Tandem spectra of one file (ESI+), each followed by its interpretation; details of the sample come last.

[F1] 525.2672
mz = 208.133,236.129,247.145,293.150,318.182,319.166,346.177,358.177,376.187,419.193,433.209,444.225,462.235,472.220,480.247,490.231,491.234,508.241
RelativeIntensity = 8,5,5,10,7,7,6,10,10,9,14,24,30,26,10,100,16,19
Precursor loses NH3 to 508.241, H2O + NH3 to 490.231, CH3NO to 480.247. Candidate ion formulas, none certain: C26H38N4NaO6+ (score 0.12, explains 95%). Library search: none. Observed at 3.4 min.

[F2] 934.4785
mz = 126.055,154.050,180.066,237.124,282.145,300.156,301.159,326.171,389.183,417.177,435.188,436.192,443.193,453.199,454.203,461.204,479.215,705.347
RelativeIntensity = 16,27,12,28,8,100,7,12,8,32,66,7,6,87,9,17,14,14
By mass alone: 154.050 C7H8NO3+, 126.055 C6H8NO2+. No formula scored well. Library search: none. Observed at 3.5 min.

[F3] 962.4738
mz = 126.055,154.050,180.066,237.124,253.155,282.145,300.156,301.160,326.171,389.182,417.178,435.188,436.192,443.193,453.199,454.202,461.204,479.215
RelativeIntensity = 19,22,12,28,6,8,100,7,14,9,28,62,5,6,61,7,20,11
By mass alone: 154.050 C7H8NO3+, 126.055 C6H8NO2+. No formula scored well. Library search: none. Observed at 3.4 min.

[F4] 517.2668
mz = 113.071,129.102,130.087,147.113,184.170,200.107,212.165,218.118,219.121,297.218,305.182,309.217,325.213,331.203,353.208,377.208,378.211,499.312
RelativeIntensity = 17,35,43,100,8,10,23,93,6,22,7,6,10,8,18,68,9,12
ann = C5H9N2O+,C6H13N2O+,C6H12NO2+,C6H15N2O2+,C11H22NO+,C13H14NO+,C12H22NO2+,C13H16NO2+,-,C16H29N2O3+,C12H25N4O5+,C17H29N2O3+,C17H29N2O4+,C19H27N2O3+,C18H29N2O5+,C20H29N2O5+,-,-
Tentative composition C26H37N4O7+. This ion alone may not settle the call. Observed at 3.4 min.

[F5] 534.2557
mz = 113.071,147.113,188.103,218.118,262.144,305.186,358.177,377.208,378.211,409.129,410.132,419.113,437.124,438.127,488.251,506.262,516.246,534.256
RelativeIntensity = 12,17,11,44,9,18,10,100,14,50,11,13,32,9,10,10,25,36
Precursor loses H2O to 516.246. By mass alone: 147.113 C6H15N2O2+, 113.071 C5H9N2O+. Candidate ion formulas, none certain: C25H36N5O8+ (score 0.22, explains 74%). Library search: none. Observed at 3.6 min.

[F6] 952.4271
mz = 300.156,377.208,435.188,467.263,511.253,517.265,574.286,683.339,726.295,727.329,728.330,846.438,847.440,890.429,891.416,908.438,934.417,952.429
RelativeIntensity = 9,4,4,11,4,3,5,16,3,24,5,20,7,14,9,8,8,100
Precursor loses H2O to 934.417, CO2 to 908.438. No formula scored well. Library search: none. Observed at 3.4 min.

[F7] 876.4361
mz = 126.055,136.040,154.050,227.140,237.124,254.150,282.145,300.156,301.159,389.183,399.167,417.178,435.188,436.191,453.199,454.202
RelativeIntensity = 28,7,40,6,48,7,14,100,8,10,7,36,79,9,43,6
By mass alone: 154.050 C7H8NO3+, 126.055 C6H8NO2+. No formula scored well. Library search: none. Observed at 3.3 min.

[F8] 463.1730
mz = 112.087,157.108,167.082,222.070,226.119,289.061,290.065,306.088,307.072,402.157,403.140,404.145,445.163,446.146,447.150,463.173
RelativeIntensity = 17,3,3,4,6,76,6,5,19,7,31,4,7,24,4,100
ann = C5H10N3+,C6H13N4O+,C8H11N2O2+,C10H12N3OS+,C10H16N3O3+,-,-,-,C12H16N2NaO4S+,C17H25N5NaO3S+,C17H24N4NaO4S+,-,C18H26N6NaO4S+,C18H25N5NaO5S+,-,C18H28N6NaO5S+ precursor
Tentative composition C18H28N6NaO5S+. Observed at 3.5 min.

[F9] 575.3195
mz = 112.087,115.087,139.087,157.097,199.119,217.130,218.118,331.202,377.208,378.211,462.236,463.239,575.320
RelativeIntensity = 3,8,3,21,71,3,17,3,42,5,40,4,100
ann = C5H10N3+,C5H11N2O+,C7H11N2O+,C7H13N2O2+,C8H15N4O2+,C8H17N4O3+,C13H16NO2+,C19H27N2O3+,C20H29N2O5+,-,C22H32N5O6+,-,C28H43N6O7+ precursor
Tentative composition C28H43N6O7+. This ion alone may not settle the call. Observed at 3.4 min.

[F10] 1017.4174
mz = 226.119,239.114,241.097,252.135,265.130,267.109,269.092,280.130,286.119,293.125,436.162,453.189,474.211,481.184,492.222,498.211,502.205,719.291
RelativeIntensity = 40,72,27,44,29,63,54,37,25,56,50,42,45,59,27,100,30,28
No formula scored well. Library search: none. Observed at 3.3 min.

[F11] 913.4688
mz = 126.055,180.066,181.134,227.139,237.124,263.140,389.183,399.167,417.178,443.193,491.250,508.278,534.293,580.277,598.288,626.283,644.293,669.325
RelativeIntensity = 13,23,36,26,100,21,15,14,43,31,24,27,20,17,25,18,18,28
By mass alone: 126.055 C6H8NO2+. No formula scored well. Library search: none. Observed at 3.5 min.

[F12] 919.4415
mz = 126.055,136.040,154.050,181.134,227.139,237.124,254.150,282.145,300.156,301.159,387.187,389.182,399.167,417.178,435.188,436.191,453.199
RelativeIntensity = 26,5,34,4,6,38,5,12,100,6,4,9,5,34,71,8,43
By mass alone: 154.050 C7H8NO3+, 126.055 C6H8NO2+. No formula scored well. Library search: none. Observed at 3.5 min.

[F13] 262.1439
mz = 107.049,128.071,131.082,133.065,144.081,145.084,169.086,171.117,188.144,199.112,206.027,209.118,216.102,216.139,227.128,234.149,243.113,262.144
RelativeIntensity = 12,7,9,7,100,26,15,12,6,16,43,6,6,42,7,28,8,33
ann = C7H7O+,C6H10NO2+,-,C9H9O+,C10H10N+,-,C9H13O3+,C13H15+,C13H18N+,C14H15O+,-,C12H17O3+,C13H14NO2+,C14H18NO+,-,C14H20NO2+,-,C15H20NO3+ precursor
Ion C15H20NO3+, likely [M+H]+ of C15H19NO3; structure open. Observed at 3.4 min.

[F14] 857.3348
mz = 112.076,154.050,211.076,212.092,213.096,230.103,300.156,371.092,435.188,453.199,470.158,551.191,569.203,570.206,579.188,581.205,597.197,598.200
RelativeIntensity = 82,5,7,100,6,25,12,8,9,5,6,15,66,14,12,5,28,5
By mass alone: 154.050 C7H8NO3+, 112.076 C6H10NO+. No formula scored well. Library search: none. Observed at 3.5 min.

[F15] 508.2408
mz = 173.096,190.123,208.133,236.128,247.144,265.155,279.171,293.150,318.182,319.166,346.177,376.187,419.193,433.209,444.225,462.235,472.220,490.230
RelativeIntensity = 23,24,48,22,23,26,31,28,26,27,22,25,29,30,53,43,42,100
ann = C12H13O+,C12H16NO+,C12H18NO2+,C13H18NO3+,-,-,-,-,-,-,-,-,C23H28N2NaO4+,C24H30N2NaO4+,C25H31N3NaO3+,C25H33N3NaO4+,-,C26H33N3NaO5+
Tentative composition C26H35N3NaO6+. This ion alone may not settle the call. Observed at 3.4 min.

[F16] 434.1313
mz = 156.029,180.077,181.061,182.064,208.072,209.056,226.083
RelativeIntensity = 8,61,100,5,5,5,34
No formula scored well. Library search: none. Observed at 3.3 min.

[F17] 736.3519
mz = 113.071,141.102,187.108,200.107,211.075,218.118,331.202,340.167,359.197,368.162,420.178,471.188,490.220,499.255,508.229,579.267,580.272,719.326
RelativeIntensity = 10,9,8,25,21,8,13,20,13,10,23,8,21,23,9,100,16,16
Precursor loses NH3 to 719.326. By mass alone: 141.102 C7H13N2O+, 113.071 C5H9N2O+. Candidate ion formulas, none certain: C33H50N7O12+ (score 0.22, explains 100%); C38H50N5O10+ (score 0.09, explains 100%). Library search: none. Observed at 3.3 min.

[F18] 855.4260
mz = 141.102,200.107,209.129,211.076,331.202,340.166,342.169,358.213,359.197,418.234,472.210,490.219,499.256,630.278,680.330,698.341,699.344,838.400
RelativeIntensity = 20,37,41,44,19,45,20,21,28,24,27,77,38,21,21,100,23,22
Precursor loses NH3 to 838.400. By mass alone: 141.102 C7H13N2O+. No formula scored well. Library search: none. Observed at 3.3 min.

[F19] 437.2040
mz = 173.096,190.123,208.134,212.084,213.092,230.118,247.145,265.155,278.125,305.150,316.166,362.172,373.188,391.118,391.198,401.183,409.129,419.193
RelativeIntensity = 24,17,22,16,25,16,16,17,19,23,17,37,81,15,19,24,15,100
Precursor loses H2O to 419.193, 2 H2O to 401.183, CH2O2 + H2O to 373.188, C2H5NO2 to 362.172. Candidate ion formulas, none certain: C20H29N4O7+ (score 0.30, explains 92%). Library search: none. Observed at 3.4 min.

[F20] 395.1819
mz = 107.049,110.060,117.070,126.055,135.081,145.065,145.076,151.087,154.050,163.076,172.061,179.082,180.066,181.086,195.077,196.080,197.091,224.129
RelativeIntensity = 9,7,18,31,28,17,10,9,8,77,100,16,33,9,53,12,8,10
Candidate ion formulas, none certain: C19H27N2O7+ (score 0.72, explains 93%). Top candidate: [M+H]+ of C19H26N2O7. Under C19H27N2O7+: fragment formulas: 224.129 C12H18NO3+, 197.091 C9H13N2O3+, 195.077 C9H11N2O3+, 181.086 C10H13O3+, 180.066 C9H10NO3+, 179.082 C9H11N2O2+, 172.061 C7H10NO4+, 163.076 C10H11O2+, 154.050 C7H8NO3+, 151.087 C8H11N2O+, 145.076 C9H9N2+, 145.065 C10H9O+, 135.081 C9H11O+, 126.055 C6H8NO2+, 117.070 C9H9+, 110.060 C6H8NO+, 107.049 C7H7O+. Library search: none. Observed at 3.6 min.

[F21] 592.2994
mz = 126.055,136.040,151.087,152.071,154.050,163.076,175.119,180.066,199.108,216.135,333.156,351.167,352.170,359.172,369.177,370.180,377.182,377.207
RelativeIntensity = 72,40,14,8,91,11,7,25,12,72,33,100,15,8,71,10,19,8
By mass alone: 154.050 C7H8NO3+, 152.071 C8H10NO2+, 151.087 C8H11N2O+, 126.055 C6H8NO2+. No formula scored well. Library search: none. Observed at 3.4 min.

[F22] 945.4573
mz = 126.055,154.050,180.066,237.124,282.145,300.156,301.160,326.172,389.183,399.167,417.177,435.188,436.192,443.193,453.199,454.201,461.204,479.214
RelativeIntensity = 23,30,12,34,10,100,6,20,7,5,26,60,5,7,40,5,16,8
By mass alone: 154.050 C7H8NO3+, 126.055 C6H8NO2+. No formula scored well. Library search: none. Observed at 3.6 min.

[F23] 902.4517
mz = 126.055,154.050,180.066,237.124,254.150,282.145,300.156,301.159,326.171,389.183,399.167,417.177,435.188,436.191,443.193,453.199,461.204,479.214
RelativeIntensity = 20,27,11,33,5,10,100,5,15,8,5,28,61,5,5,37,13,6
By mass alone: 154.050 C7H8NO3+, 126.055 C6H8NO2+. No formula scored well. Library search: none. Observed at 3.6 min.

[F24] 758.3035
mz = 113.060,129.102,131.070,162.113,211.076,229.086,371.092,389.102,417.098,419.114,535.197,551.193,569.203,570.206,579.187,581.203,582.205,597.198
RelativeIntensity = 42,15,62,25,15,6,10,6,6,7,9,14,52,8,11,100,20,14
By mass alone: 162.113 C7H16NO3+, 131.070 C6H11O3+, 129.102 C6H13N2O+, 113.060 C6H9O2+. No formula scored well. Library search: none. Observed at 3.4 min.

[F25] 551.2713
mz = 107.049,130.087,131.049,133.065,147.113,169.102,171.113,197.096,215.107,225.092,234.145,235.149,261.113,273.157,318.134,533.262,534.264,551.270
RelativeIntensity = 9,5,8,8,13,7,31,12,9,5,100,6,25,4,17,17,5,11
ann = C7H7O+,C6H12NO2+,C9H7O+,C9H9O+,C6H15N2O2+,C13H13+,C8H15N2O2+,C14H13O+,C14H15O2+,C15H13O2+,C9H20N3O4+,-,-,C11H21N4O4+,C17H20NO5+,C26H37N4O8+,-,C26H39N4O9+ precursor
Tentative composition C26H39N4O9+. Observed at 3.4 min.

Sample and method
Organism: Streptomyces sp.
Instrument: Q Exactive
Method: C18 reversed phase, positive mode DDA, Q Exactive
Time: 14 days
Medium: ISP-2 agar
Extract: methanol
Material: culture extract
Data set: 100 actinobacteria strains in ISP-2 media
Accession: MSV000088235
